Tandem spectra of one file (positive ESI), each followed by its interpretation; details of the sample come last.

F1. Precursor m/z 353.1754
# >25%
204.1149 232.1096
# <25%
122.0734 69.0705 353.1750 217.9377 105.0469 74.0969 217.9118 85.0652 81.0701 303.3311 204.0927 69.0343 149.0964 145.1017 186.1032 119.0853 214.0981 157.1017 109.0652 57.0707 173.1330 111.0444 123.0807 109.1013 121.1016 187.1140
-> C16H31Cl2N2O2+; most likely C16H30Cl2N2O2 as [M+H]+. No structure assigned. RT = 7.4 min.
Peak formulas, by exact mass: 69.0705 C5H9+ | 74.0969 C4H12N+ | 81.0701 C6H9+ | 85.0652 C5H9O+ | 105.0469 C5H10Cl+ | 122.0734 C5H13ClN+ | 204.1149 C10H19ClNO+ | 232.1096 C11H19ClNO2+ | 353.1750 C16H31Cl2N2O2+ precursor
Candidates for C16H30Cl2N2O2 [M+H]+, with the chance of each: O=C(CCCCC(=O)NCCCCCCl)NCCCCCCl (in silico) 0.14 | none of these 0.86

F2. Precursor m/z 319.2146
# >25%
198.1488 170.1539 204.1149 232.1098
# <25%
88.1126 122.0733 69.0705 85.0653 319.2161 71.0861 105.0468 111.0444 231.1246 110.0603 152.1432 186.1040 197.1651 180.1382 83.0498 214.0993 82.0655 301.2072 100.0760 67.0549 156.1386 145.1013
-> Small ions: 88.1126 C5H14N+, 85.0653 C5H9O+, 71.0861 C5H11+, 69.0705 C5H9+. Candidate ion formulas, none certain: C16H32ClN2O2+, score 0.12. RT = 7.5 min

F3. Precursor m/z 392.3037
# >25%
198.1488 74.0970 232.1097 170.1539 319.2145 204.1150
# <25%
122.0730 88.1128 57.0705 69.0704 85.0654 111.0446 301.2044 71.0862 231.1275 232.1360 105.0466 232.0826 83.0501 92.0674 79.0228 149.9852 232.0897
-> Small ions: 170.1539 C10H20NO+, 88.1128 C5H14N+, 74.0970 C4H12N+, 69.0704 C5H9+, 57.0705 C4H9+. RT = 7.5 min

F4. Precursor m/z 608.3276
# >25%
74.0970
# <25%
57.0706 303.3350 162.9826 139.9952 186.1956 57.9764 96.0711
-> Small ions: 74.0970 C4H12N+. Candidate ion formulas, none certain: C28H50NO13+, score 0.26. RT = 7.5 min

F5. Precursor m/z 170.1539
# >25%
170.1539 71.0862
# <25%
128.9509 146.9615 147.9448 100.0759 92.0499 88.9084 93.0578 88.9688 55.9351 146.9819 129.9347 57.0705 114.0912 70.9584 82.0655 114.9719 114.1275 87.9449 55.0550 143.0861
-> The ion is C10H20NO+. May be an in-source fragment. RT = 7.5 min

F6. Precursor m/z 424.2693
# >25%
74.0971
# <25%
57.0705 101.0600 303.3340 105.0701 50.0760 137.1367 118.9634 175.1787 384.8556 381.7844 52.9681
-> Best ion formula, uncertain: C23H38NO6+. A better scan would help confirm this. RT = 7.5 min.
Peak formulas, by exact mass: 57.0705 C4H9+ | 74.0971 C4H12N+ | 101.0600 C5H9O2+
Candidates for C23H34O6 [M+NH4]+, with the chance of each: CCC1(OC(=O)C2C3CC4C(OC(=O)C42)C3COC(=O)C(C)(C)C)CCCCC1 0.17 | none of these 0.83

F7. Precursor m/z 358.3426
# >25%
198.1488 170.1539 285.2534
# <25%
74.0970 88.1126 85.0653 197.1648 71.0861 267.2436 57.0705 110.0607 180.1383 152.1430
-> Candidate ion formulas, none certain: C20H44N3O2+, score 0.50. If right, neutral C20H43N3O2, [M+H]+. Assuming C20H44N3O2+: fragment formulas: 285.2534 C16H33N2O2+, 170.1539 C10H20NO+, 88.1126 C5H14N+, 74.0970 C4H12N+. RT = 7.5 min

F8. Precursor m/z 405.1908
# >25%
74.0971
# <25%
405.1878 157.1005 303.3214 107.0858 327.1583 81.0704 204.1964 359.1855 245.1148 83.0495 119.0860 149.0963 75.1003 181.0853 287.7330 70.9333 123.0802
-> Best ion formula, uncertain: C22H29O7+. A better scan would help confirm this. Much of the strong signal is not assigned to this ion. RT = 7.5 min

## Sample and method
Source given for the study: environmental samples
Mass spectrometer: Q Exactive
Method: LC-MS/MS positive mode, Q Exactive
Material: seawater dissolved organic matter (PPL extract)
Setting: shipboard incubation experiment
Study: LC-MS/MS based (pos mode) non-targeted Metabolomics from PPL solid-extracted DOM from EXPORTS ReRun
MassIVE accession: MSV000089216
